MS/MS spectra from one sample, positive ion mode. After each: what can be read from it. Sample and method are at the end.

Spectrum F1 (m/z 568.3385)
(86.0959, 84) [C5H12N+]
(104.1061, 238) [C5H14NO+]
(124.9981, 35)
(146.9810, 161) [C2H5NaO4P+]
(184.0730, 797)
(185.0759, 54)
(363.2891, 85) [C23H39O3+]
(463.2158, 60)
(509.2641, 999) [C25H43NaO7P+ loss of C3H9N]
(510.2696, 351)
(511.2695, 63)
(568.3389, 199) [C28H52NNaO7P+ precursor]
Annotation?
Likely formula C28H52NO7P ([M+Na]+, ion C28H52NNaO7P+). Class: Glycerophospholipids. Estimated probability 0.77. Elutes at 7.1 min.

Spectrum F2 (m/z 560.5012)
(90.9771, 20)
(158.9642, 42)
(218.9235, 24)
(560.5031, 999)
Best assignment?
Best ion formula, uncertain: C36H66NO3+. A better scan would help confirm this. Elutes at 11.3 min.

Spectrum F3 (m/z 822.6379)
(86.0963, 36)
(146.9795, 99)
(184.0728, 999)
(185.0776, 79)
(707.5010, 191) [C41H72O7P+]
(708.5093, 86)
(759.5381, 55)
(760.5368, 60)
(761.5368, 52)
(766.5747, 287) [C44H81NO7P+ loss of C4H8]
(767.5698, 125)
(819.6104, 98)
(820.6196, 44)
(822.6410, 92) [C48H89NO7P+ precursor]
Which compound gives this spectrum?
Likely formula C48H88NO7P ([M+H]+, ion C48H89NO7P+). Estimated probability 0.84. Elutes at 9.3 min.

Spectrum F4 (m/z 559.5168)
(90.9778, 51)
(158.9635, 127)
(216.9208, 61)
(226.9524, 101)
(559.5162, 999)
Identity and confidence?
Likely inorganic or metal-containing ion. Estimated probability 0.80. Elutes at 11.8 min.

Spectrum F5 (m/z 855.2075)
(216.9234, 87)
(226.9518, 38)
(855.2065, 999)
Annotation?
Likely siloxane background ion. A better scan would help confirm this. Estimated probability 0.93. Elutes at 10.9 min.

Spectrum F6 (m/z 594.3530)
(104.1069, 174) [C5H14NO+]
(146.9807, 172) [C2H5NaO4P+]
(389.3052, 50) [C25H41O3+]
(491.2479, 22)
(535.2791, 999) [C27H45NaO7P+ loss of C3H9N]
(536.2823, 287)
(537.2842, 58)
(594.3505, 181) [C30H54NNaO7P+ precursor]
What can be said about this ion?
A weak lead: LPC 22:4, C30H54NO7P, [M+Na]+. Estimated probability 0.53. Elutes at 7.3 min.

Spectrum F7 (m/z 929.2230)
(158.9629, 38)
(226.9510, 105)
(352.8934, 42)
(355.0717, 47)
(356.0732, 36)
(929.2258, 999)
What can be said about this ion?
Likely siloxane background ion. A better scan would help confirm this. Estimated probability 0.93. Elutes at 11.4 min.

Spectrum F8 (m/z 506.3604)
(86.0960, 136) [C5H12N+]
(98.9848, 27)
(104.1059, 423) [C5H14NO+]
(105.1090, 27)
(124.9989, 347) [C2H6O4P+]
(166.0631, 43) [C5H13NO3P+]
(181.0249, 294) [C5H10O5P+]
(184.0728, 828)
(185.0752, 44)
(240.0990, 206) [C8H19NO5P+]
(241.0997, 30)
(506.3611, 999) [C26H53NO6P+ precursor]
Which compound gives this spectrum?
A weak lead: LPC O-18:2, C26H52NO6P, [M+H]+. Estimated probability 0.51. Elutes at 7.4 min.

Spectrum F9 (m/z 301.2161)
(148.0515, 253) [C9H8O2+•]
(157.0649, 227) [C11H9O+]
(162.0670, 120) [C10H10O2+•]
(163.0747, 186) [C10H11O2+]
(188.0843, 134)
(189.0908, 151) [C12H13O2+]
(205.1228, 999)
(206.1253, 244)
(216.1147, 139) [C14H16O2+•]
(217.1214, 130) [C14H17O2+ loss of C6H12]
(219.1365, 360) [C14H19O2+ loss of C6H10]
(231.1381, 801) [C15H19O2+ loss of C5H10]
(232.1413, 145)
(245.1521, 141) [C16H21O2+ loss of C4H8]
What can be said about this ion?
Composition C20H29O2+; not identified further. Estimated probability 1.00. Elutes at 7.5 min.
Structure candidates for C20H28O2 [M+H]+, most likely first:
C=C(C)c1cc2c(c(OC)c1O)C1(C)CCCC(C)(C)C1C2 (0.09)
COc1c(C(C)C)cc2c(c1O)C1=C(CC2)C(C)(C)CCC1 (in silico) (0.03)
none of these (0.88)

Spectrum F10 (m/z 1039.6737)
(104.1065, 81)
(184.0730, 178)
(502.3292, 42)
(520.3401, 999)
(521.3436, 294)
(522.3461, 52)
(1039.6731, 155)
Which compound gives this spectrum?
Best ion formula, uncertain: C52H101N2O14P2+. Some main peaks are unassigned, so the spectrum may be mixed. Elutes at 6.8 min.

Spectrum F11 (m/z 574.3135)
(88.0391, 104) [C3H6NO2+]
(98.9842, 222) [H4O4P+]
(104.1077, 95)
(119.0834, 78)
(131.0846, 73) [C10H11+]
(173.0197, 227) [C3H10O6P+]
(184.0732, 538)
(185.0753, 96)
(203.1766, 69)
(315.2691, 156)
(389.3046, 999) [C25H41O3+]
(390.3097, 296)
(402.3012, 146)
(571.3597, 152)
Which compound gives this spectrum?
A weak lead: LPS 22:4, C28H48NO9P, [M+H]+. Estimated probability 0.60. Elutes at 7.1 min.

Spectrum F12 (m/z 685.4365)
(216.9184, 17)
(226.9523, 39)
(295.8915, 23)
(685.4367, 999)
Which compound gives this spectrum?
Composition C42H63NaO4P+; not identified further. This ion alone may not settle the call. Elutes at 11.7 min.

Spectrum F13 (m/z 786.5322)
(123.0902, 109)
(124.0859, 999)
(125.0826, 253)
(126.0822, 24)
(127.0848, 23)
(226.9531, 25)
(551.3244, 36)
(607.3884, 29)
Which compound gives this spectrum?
Best ion formula, uncertain: C42H77NO10P+. A better scan would help confirm this. Some main peaks are unassigned, so the spectrum may be mixed. Elutes at 11.7 min.

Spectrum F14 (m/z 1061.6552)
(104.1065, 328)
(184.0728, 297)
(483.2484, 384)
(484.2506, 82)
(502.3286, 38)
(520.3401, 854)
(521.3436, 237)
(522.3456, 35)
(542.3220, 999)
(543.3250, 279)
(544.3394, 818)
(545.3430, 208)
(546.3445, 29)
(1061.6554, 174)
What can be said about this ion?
Best ion formula, uncertain: C52H100N2NaO14P2+. Some main peaks are unassigned, so the spectrum may be mixed. Elutes at 6.8 min.

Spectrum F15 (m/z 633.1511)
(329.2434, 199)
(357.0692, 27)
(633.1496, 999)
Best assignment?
Likely siloxane background ion. A better scan would help confirm this. Estimated probability 0.93. Elutes at 9.5 min.

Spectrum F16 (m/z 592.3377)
(104.1065, 213) [C5H14NO+]
(146.9806, 183) [C2H5NaO4P+]
(195.0006, 26)
(208.0009, 55)
(387.2882, 89) [C25H39O3+]
(388.2964, 29)
(409.2759, 40)
(489.2410, 70)
(503.2129, 31)
(507.2486, 180)
(533.2637, 999) [C27H43NaO7P+ loss of C3H9N]
(534.2676, 331)
(535.2656, 71)
(592.3386, 170) [C30H52NNaO7P+ precursor]
Annotation?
A weak lead: LPC 22:5, C30H52NO7P, [M+Na]+. Estimated probability 0.54. Elutes at 7.0 min.

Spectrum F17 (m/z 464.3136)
(98.9824, 32)
(155.0094, 71) [C3H8O5P+]
(292.3002, 999) [C20H38N+]
(293.3029, 315)
(310.3116, 258)
(311.3142, 28)
(390.2783, 94)
(391.2837, 31)
(446.3058, 41)
(464.3127, 114) [C23H47NO6P+ precursor]
Identity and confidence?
A weak lead: LPE O-18:2, C23H46NO6P, [M+H]+. A better scan would help confirm this. Estimated probability 0.52. Elutes at 7.3 min.

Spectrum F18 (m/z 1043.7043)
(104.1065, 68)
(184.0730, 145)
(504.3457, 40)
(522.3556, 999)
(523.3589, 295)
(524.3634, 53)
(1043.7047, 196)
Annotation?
Composition C52H105N2O14P2+; not identified further. Some main peaks are unassigned, so the spectrum may be mixed. Elutes at 7.2 min.

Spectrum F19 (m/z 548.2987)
(98.9832, 208) [H4O4P+]
(104.1078, 131)
(120.9643, 188)
(155.0098, 111) [C3H8O5P+]
(173.0201, 198) [C3H10O6P+]
(184.0733, 494)
(207.9987, 598) [C5H7NO6P+]
(271.2437, 151)
(289.2509, 173) [C20H33O+]
(339.2902, 360) [C24H37N+•]
(363.2887, 999) [C23H39O3+]
(364.2939, 283)
(376.2825, 106) [C23H38NO3+]
(545.3398, 94)
Which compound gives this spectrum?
A weak lead: LPS 20:3, C26H46NO9P, [M+H]+. Estimated probability 0.66. Elutes at 6.9 min.

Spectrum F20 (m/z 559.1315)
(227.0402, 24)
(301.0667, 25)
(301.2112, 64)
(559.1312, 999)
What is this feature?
Likely siloxane background ion. A better scan would help confirm this. Estimated probability 0.93. Elutes at 8.9 min.

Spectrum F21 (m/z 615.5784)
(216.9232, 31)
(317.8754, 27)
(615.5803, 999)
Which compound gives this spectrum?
Best ion formula, uncertain: C38H76N2NaO2+. A better scan would help confirm this. Elutes at 11.8 min.

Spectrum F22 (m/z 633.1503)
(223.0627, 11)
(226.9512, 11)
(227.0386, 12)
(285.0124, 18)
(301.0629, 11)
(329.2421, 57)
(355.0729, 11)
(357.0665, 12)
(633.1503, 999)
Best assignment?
Likely siloxane background ion. A better scan would help confirm this. Estimated probability 0.93. Elutes at 9.5 min.

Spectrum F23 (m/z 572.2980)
(86.0961, 22)
(98.9839, 32)
(104.1061, 190) [C5H14NO+]
(124.9994, 48) [C2H6O4P+]
(173.0211, 30)
(184.0729, 999)
(185.0744, 46)
(258.1106, 31)
(387.2895, 106) [C25H39O3+]
(388.2921, 42)
(552.3444, 61)
(570.3555, 317)
What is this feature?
A weak lead: LPS 22:5, C28H46NO9P, [M+H]+. A better scan would help confirm this. Estimated probability 0.62. Elutes at 7.0 min.

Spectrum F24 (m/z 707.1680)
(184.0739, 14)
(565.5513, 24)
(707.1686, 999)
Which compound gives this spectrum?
Likely siloxane background ion. A better scan would help confirm this. Estimated probability 0.93. Elutes at 10.0 min.

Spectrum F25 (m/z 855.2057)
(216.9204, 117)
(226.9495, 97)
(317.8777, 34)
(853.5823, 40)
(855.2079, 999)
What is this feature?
Likely siloxane background ion. A better scan would help confirm this. Estimated probability 0.93. Elutes at 10.9 min.

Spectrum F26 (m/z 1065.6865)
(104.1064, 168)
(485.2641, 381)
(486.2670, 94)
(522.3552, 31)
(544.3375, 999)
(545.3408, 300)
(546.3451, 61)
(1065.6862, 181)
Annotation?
Composition C52H104N2NaO14P2+; not identified further. Some main peaks are unassigned, so the spectrum may be mixed. Elutes at 7.2 min.

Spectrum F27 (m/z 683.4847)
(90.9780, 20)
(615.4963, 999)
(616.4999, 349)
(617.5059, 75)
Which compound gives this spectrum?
Formula candidates: C46H67O2S+ (93% of fragment height). Elutes at 11.9 min.

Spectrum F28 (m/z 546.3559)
(86.0959, 58) [C5H12N+]
(104.1067, 197) [C5H14NO+]
(124.9989, 80) [C2H6O4P+]
(146.9811, 94)
(184.0729, 999)
(185.0759, 59)
(258.1097, 36)
(339.2893, 82) [C21H39O3+]
(340.2942, 22)
(363.2902, 22)
(485.2654, 72)
(528.3447, 48) [C28H51NO6P+ loss of H2O]
(544.3383, 23)
(546.3552, 220) [C28H53NO7P+ precursor]
What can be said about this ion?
Probably LPC 20:3, C28H52NO7P, as [M+H]+. Estimated probability 0.73. Elutes at 7.0 min.

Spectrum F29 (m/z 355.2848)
(81.0693, 615) [C6H9+]
(95.0856, 909) [C7H11+]
(107.0851, 310) [C8H11+]
(109.1007, 754) [C8H13+]
(119.0846, 389) [C9H11+]
(121.1007, 400) [C9H13+]
(123.1159, 505) [C9H15+]
(133.1009, 594) [C10H13+]
(135.1155, 353) [C10H15+]
(137.1303, 321)
(147.1161, 333) [C11H15+]
(161.1322, 364) [C12H17+]
(245.2255, 668) [C18H29+]
(263.2372, 999) [C18H31O+ loss of C3H8O3]
What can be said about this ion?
Likely formula C21H38O4 ([M+H]+, ion C21H39O4+). Estimated probability 0.96. Elutes at 8.1 min.

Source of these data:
Source given for the study: food metagenome
MS platform: maXis
Method: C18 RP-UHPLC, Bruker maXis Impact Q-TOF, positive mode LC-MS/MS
Material: food and beverage
Extract: ethanol
Dataset: Global Foodomics dataset 3500
Repository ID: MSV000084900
